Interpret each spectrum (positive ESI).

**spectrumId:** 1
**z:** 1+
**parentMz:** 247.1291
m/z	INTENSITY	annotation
72.0816	1.000	C4H10N+
229.1185	0.410	C10H17N2O4+
183.1129	0.362	C9H15N2O2+
148.0604	0.326	C5H10NO4+
247.1292	0.298	precursor
84.0451	0.275	C4H6NO+
118.0863	0.156	C5H12NO2+
55.0551	0.141	C4H7+
84.0817	0.066	C5H10N+
86.0974	0.066	C5H12N+
124.0868	0.063
102.0558	0.060	C4H8NO2+
56.0504	0.055	C3H6N+
201.1234	0.042	C9H17N2O3+
211.1073	0.039
ID: [M+H]+ of C10H18N2O5; a weak lead is H-glu-val-oh, CC(C)C(NC(=O)C(N)CCC(=O)O)C(=O)O or something close to it. Class: Carboxylic acids and derivatives. Observed at 10.3 min.
Structure candidates for C10H18N2O5 [M+H]+, most likely first: H-glu-val-oh, CC(C)C(NC(=O)C(N)CCC(=O)O)C(=O)O, p=0.63 | gamma-glutamylvaline, CC(C)C(NC(=O)CCC(N)C(=O)O)C(=O)O, p=0.04 | not listed, p=0.33

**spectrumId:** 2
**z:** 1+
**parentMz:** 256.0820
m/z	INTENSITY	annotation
124.0396	1.000	C6H6NO2+
256.0825	0.073	precursor
71.0135	0.073	C3H3O2+
133.0499	0.055	C5H9O4+
115.0395	0.037
73.0291	0.036
80.0500	0.035
ID: [M]+ of C11H14NO6, probably ribosylnicotinic acid, O=C([O-])c1ccc[n+](C2OC(CO)C(O)C2O)c1. Class: Organooxygen compounds. Observed at 10.4 min.
Structure candidates for C11H13NO6 [M]+, most likely first: ribosylnicotinic acid, O=C([O-])c1ccc[n+](C2OC(CO)C(O)C2O)c1, p=0.82 | not listed, p=0.18

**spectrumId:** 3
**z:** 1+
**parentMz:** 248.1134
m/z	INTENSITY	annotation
230.1025	1.000	C11H12N5O+
248.1118	0.304	precursor
87.0447	0.136	C4H7O2+
144.0654	0.060
172.0978	0.056
212.0924	0.055	C11H10N5+
72.0817	0.054	C4H10N+
98.0607	0.049	C5H8NO+
86.0609	0.042	C4H8NO+
184.0968	0.042
84.0815	0.035
70.0661	0.034
ID: Ion formula probably C11H14N5O2+. Observed at 10.6 min.

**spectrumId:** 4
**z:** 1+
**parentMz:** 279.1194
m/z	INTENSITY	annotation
130.0501	1.000	C5H8NO3+
190.0712	0.963	C7H12NO5+
84.0450	0.621	C4H6NO+
172.0606	0.572	C7H10NO4+
90.0557	0.362	C3H8NO2+
148.0607	0.182	C5H10NO4+
149.0233	0.138	C8H5O3+
102.0556	0.077	C4H8NO2+
144.0662	0.074	C6H10NO3+
147.1132	0.064	C6H15N2O2+
84.0815	0.063	C5H10N+
56.0505	0.035
ID: Ion formula probably C10H19N2O7+. Class: Carboxylic acids and derivatives. Observed at 11.3 min.

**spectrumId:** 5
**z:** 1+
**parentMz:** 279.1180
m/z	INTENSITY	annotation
130.0500	1.000	C5H8NO3+
190.0712	0.957	C7H12NO5+
84.0451	0.559	C4H6NO+
172.0605	0.519	C7H10NO4+
90.0556	0.362	C3H8NO2+
148.0603	0.196	C5H10NO4+
149.0234	0.104	C8H5O3+
102.0553	0.077	C4H8NO2+
144.0656	0.069	C6H10NO3+
84.0815	0.054	C5H10N+
147.1131	0.031
ID: Ion formula probably C10H19N2O7+. Class: Carboxylic acids and derivatives. Observed at 11.4 min.

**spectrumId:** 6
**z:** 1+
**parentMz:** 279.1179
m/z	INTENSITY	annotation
190.0712	1.000	C7H12NO5+
130.0501	0.938	C5H8NO3+
84.0451	0.563	C4H6NO+
172.0606	0.500	C7H10NO4+
90.0556	0.305	C3H8NO2+
148.0605	0.163	C5H10NO4+
149.0241	0.155	C8H5O3+
102.0557	0.081	C4H8NO2+
147.1127	0.070	C6H15N2O2+
ID: Ion formula probably C10H19N2O7+. Class: Carboxylic acids and derivatives. Observed at 11.4 min.

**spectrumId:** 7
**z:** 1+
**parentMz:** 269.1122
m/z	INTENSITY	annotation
130.0864	1.000	C6H12NO2+
84.0815	0.894	C5H10N+
269.1162	0.143	precursor
140.0340	0.062	C6H6NO3+
56.0503	0.060	C3H6N+
67.0551	0.040	C5H7+
140.0707	0.038
96.0451	0.037
210.0764	0.034
112.0399	0.033
ID: Ion C12H17N2O5+, likely [M+H]+ of C12H16N2O5; structure open. Class: Carboxylic acids and derivatives. Observed at 11.5 min.
Structure candidates for C12H16N2O5 [M+H]+, most likely first: NC(CCCCn1cc(C(=O)O)ccc1=O)C(=O)O, p=0.25 | NC(CCCCn1c(C(=O)O)cccc1=O)C(=O)O (in silico), p=0.03 | not listed, p=0.72

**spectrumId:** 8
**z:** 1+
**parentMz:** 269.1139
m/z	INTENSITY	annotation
130.0864	1.000	C6H12NO2+
84.0815	0.866	C5H10N+
269.1174	0.189
140.0339	0.050	C6H6NO3+
56.0503	0.046	C3H6N+
67.0551	0.046	C5H7+
140.0708	0.046	C7H10NO2+
112.0397	0.032
96.0449	0.032
225.1236	0.031
ID: Ion C12H17N2O5+, likely [M+H]+ of C12H16N2O5; structure open. Class: Carboxylic acids and derivatives. The spectrum may be mixed. Observed at 11.5 min.
Structure candidates for C12H16N2O5 [M+H]+, most likely first: NC(CCCCn1cc(C(=O)O)ccc1=O)C(=O)O, p=0.25 | NC(CCCCn1c(C(=O)O)cccc1=O)C(=O)O (in silico), p=0.03 | not listed, p=0.72

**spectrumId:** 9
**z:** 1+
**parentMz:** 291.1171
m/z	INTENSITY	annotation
291.1186	1.000	precursor
273.1083	0.500	C11H17N2O6+
195.0766	0.203	C9H11N2O3+
83.0611	0.186	C4H7N2+
213.0873	0.124	C9H13N2O4+
95.0610	0.055	C5H7N2+
129.0658	0.053	C5H9N2O2+
167.0816	0.048	C8H11N2O2+
149.0710	0.036	C8H9N2O+
84.0815	0.034	C5H10N+
183.0769	0.027	C8H11N2O3+
255.0974	0.026	C11H15N2O5+
94.0532	0.025
121.0767	0.024	C7H9N2+
237.0868	0.023	C11H13N2O4+
273.1418	0.022
153.0661	0.021	C7H9N2O2+
166.0743	0.020
97.0769	0.017
ID: Ion C11H19N2O7+, likely [M+H]+ of C11H18N2O7; structure open. Observed at 11.7 min.

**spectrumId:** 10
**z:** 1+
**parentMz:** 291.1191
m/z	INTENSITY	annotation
291.1185	1.000	precursor
273.1082	0.437	C11H17N2O6+
195.0766	0.191	C9H11N2O3+
83.0611	0.163	C4H7N2+
213.0869	0.114	C9H13N2O4+
129.0659	0.047	C5H9N2O2+
167.0819	0.040	C8H11N2O2+
95.0611	0.039	C5H7N2+
149.0712	0.029	C8H9N2O+
153.0659	0.028	C7H9N2O2+
121.0761	0.025	C7H9N2+
94.0531	0.024
84.0815	0.023	C5H10N+
255.0971	0.023	C11H15N2O5+
237.0871	0.021	C11H13N2O4+
90.0557	0.021	C3H8NO2+
183.0771	0.019	C8H11N2O3+
56.0505	0.016
273.1386	0.015
166.0740	0.015
109.0764	0.015
ID: Ion C11H19N2O7+, likely [M+H]+ of C11H18N2O7; structure open. Observed at 11.7 min.

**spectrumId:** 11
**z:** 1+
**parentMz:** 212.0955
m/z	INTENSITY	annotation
212.0951	1.000	precursor
58.0660	0.053	C3H8N+
96.0449	0.051	C5H6NO+
72.0816	0.045	C4H10N+
90.0921	0.030	C4H12NO+
123.0114	0.029	C3H7O3S+
88.0763	0.024	C4H10NO+
168.0679	0.015
166.0493	0.015
122.0604	0.010	C7H8NO+
59.0500	0.009	C3H7O+
ID: The ion is C7H18NO4S+. A better scan would help confirm this. The spectrum may be mixed. Observed at 11.8 min.
Structure candidates for C7H17NO4S [M+H]+, most likely first: C[N+](C)(CCO)CCCS(=O)(=O)[O-], p=0.30 | not listed, p=0.70

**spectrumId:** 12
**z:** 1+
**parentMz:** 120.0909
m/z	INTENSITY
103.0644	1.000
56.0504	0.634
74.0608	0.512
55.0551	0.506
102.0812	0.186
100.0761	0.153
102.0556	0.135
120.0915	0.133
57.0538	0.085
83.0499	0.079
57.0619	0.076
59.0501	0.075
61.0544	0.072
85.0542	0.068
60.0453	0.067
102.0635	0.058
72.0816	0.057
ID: Neutral losses: NH3 to 103.0644, H2O to 102.0812. Fragments with one fitting formula: 74.0608 C3H8NO+, 72.0816 C4H10N+, 60.0453 C2H6NO+, 59.0501 C3H7O+, 55.0551 C4H7+. Formula: undetermined. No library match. Observed at 11.8 min.

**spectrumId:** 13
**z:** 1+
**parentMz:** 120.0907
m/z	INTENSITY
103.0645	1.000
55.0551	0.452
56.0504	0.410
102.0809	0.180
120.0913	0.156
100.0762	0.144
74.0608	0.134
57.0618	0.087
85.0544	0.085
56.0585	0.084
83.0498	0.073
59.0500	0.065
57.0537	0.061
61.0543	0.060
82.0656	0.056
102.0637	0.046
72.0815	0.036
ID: Neutral losses: NH3 to 103.0645, H2O to 102.0809. Fragments with one fitting formula: 74.0608 C3H8NO+, 59.0500 C3H7O+, 55.0551 C4H7+. Formula: undetermined. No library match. Observed at 11.9 min.

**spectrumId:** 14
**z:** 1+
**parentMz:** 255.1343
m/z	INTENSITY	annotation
84.0815	1.000	C5H10N+
255.1336	0.908	precursor
130.0865	0.581	C6H12NO2+
126.0552	0.415	C6H8NO2+
108.0449	0.159	C6H6NO+
56.0504	0.057	C3H6N+
67.0551	0.050	C5H7+
ID: Ion C12H19N2O4+, likely [M+H]+ of C12H18N2O4; structure open. Class: Carboxylic acids and derivatives. Observed at 12.0 min.
Structure candidates, most likely first: NC(CCCC[n+]1cc(O)cc(CO)c1)C(=O)O as [M]+, p=0.12 | Pyridosine, Cc1cc(=O)c(O)cn1CCCCC(N)C(=O)O as [M+H]+, p=0.10 | Cc1c(O)c(=O)ccn1CCCCC(N)C(=O)O as [M+H]+, p=0.04 | not listed, p=0.74

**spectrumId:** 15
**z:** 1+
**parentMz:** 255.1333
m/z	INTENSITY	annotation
84.0815	1.000	C5H10N+
255.1339	0.788	precursor
130.0865	0.613	C6H12NO2+
126.0552	0.444	C6H8NO2+
108.0449	0.166	C6H6NO+
67.0551	0.050	C5H7+
56.0504	0.049	C3H6N+
ID: Ion C12H19N2O4+, likely [M+H]+ of C12H18N2O4; structure open. Class: Carboxylic acids and derivatives. Observed at 12.1 min.
Structure candidates, most likely first: NC(CCCC[n+]1cc(O)cc(CO)c1)C(=O)O as [M]+, p=0.12 | Pyridosine, Cc1cc(=O)c(O)cn1CCCCC(N)C(=O)O as [M+H]+, p=0.10 | Cc1c(O)c(=O)ccn1CCCCC(N)C(=O)O as [M+H]+, p=0.04 | not listed, p=0.74

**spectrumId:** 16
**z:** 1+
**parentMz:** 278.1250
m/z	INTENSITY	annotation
163.0614	1.000	C7H7N4O+
121.0399	0.191	C6H5N2O+
278.1245	0.189	precursor
146.0350	0.185	C7H4N3O+
93.0451	0.031
ID: [M+H]+ of C12H15N5O3, probably Queuine, Nc1nc2[nH]cc(CNC3C=CC(O)C3O)c2c(=O)[nH]1. Class: Pyrrolopyrimidines. Observed at 13.2 min.
Structure candidates for C12H15N5O3 [M+H]+, most likely first: Queuine, Nc1nc2[nH]cc(CNC3C=CC(O)C3O)c2c(=O)[nH]1, p=0.83 | not listed, p=0.17

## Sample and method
Species: Homo sapiens
Instrument: Thermo Q Exactive HF hybrid Orbitrap
Study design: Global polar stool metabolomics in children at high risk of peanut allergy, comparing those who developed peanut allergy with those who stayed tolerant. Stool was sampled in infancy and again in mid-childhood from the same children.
Sample metadata: clinical group: not peanut allergic (tolerant); material: feces; chromatography: HILIC; SeQuant ZIC-pHILIC (150 x 2.1 mm,5um); allergic infant: Tolerant 8 yrs
Title: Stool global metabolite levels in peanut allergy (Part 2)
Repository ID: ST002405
